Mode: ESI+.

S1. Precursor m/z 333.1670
(115.030,9)
(116.047,10)
(119.071,14) C5H11O3+
(120.043,11)
(124.111,13)
(143.070,15) C7H11O3+ (C10H15NaO2 lost)
(144.044,13)
(145.050,10) C6H9O4+ (C11H17NaO lost)
(161.980,11)
(162.054,100)
(163.054,15)
(164.193,7)
(166.997,9)
(174.048,15)
(189.160,6)
(190.124,9)
(194.876,8)
(197.999,12)
(229.006,12)
(237.031,11)
(277.099,9)
(316.088,9)
(333.162,10)
Annotation?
C17H26NaO5+; most likely C17H26O5 as [M+Na]+. No structure assigned. This ion alone may not settle the call. Eluted at 346 s.

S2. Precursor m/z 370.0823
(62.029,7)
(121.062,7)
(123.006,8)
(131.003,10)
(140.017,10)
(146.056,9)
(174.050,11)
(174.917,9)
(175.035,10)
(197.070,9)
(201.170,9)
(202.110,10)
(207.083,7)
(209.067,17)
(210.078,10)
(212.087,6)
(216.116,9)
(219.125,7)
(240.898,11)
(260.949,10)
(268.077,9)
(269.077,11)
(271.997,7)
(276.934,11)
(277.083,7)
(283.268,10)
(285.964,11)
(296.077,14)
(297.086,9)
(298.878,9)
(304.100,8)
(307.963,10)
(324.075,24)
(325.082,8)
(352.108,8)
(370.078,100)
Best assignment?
Losses from the precursor: CH2O2 to 324.075. Formula candidates: C16H15F3N3O2S+ (62% of fragment height). Top candidate: [M+H]+ of C16H14F3N3O2S. Under C16H15F3N3O2S+: fragments: 325.082 C15H15F2N2O2S+, 271.997 C11H5F3NO2S+, 268.077 C16H11FNO2+, 123.006 C4H2F3O+. Eluted at 353 s.

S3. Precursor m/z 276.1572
(101.033,10)
(104.049,10) C7H6N+ (C9H16O3 lost)
(119.048,7)
(130.065,8) C9H8N+ (C7H14O3 lost)
(131.082,9)
(133.047,9)
(133.065,9) C9H9O+ (C7H13NO2 lost)
(142.062,6)
(146.059,26)
(147.045,10) C9H7O2+ (C7H15NO lost)
(147.067,25)
(158.060,5) C10H8NO+ (C6H14O2 lost)
(162.051,8)
(165.066,8)
(168.047,8)
(174.056,10) C10H8NO2+ (C6H14O lost)
(175.062,100)
(176.066,17)
(179.113,6)
(187.080,8)
(188.071,34) C11H10NO2+ (C5H12O lost)
(189.067,9)
(189.091,6) C12H13O2+ (C4H9NO lost)
(189.161,9)
(190.083,13)
(191.060,8)
(199.064,8)
(201.046,6)
(202.086,21) C12H12NO2+ (C4H10O lost)
(205.074,9)
(216.098,6)
(217.102,8)
(228.101,5) C14H14NO2+ (C2H8O lost)
(230.117,6) C14H16NO2+ (C2H6O lost)
(274.142,9)
(274.180,36)
Which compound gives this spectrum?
C16H22NO3+; most likely C16H21NO3 as [M+H]+. No structure assigned. A better scan would help confirm this. Eluted at 394 s.

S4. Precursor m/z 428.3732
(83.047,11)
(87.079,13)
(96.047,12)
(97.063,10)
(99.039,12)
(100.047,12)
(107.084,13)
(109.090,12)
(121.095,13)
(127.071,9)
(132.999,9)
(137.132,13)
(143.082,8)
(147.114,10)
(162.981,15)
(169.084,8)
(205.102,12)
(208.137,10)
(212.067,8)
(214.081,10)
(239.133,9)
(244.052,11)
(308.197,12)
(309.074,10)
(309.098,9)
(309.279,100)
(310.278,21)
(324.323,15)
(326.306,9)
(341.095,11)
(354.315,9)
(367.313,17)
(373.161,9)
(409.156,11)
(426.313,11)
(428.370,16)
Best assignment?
Ion formula C25H50NO4+; adduct and structure open. Some main peaks are unassigned, so the spectrum may be mixed. Eluted at 451 s.

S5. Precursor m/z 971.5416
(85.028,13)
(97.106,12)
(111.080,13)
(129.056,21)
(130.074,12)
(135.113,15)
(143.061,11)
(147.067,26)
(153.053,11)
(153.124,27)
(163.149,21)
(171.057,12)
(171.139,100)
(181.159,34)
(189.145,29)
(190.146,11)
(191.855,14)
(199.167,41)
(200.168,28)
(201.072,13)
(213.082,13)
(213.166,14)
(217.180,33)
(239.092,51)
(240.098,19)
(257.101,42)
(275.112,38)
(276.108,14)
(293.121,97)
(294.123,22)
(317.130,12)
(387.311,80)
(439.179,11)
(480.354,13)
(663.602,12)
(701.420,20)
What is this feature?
Fragments with one fitting formula: 171.139 C10H19O2+, 163.149 C12H19+, 85.028 C4H5O2+. Eluted at 455 s.

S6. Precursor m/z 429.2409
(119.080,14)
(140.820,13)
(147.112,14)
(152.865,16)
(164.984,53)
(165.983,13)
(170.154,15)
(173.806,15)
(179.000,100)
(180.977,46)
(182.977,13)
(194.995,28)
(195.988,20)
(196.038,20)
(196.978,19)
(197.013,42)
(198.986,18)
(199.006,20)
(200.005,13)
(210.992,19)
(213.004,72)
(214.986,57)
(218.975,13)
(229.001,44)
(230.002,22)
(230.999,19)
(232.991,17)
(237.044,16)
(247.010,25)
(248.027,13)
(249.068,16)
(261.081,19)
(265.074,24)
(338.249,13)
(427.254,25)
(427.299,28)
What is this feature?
Fragments with one fitting formula: 147.112 C6H15N2O2+, 119.080 C4H11N2O2+. Eluted at 588 s.

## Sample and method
Species named by the depositors: Homo sapiens
Acquired on: maXis
Study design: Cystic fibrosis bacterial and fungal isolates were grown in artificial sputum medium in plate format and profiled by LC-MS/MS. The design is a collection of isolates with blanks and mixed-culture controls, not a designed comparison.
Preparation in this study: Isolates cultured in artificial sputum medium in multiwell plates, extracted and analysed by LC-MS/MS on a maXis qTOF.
Material: culture
Medium: artificial sputum medium
Data set: CF Strains ASM Media
Tags: Cystic Fibrosis, isolates, pathogen
